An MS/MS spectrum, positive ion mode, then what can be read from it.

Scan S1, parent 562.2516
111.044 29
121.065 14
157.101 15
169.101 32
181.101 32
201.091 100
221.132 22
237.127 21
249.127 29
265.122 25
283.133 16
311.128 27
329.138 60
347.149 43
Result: Low-mass fragments fit 169.101 C13H13+, 157.101 C12H13+, 111.044 C6H7O2+. Observed at 116 s.

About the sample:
Sample origin: Teucrium scorodonia
Acquired on: Orbitrap Fusion
Study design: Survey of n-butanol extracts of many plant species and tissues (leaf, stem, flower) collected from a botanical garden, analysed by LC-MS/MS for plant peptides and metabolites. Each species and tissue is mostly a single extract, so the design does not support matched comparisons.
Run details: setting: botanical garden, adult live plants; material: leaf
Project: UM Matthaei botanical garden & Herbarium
Keywords: Plant peptides
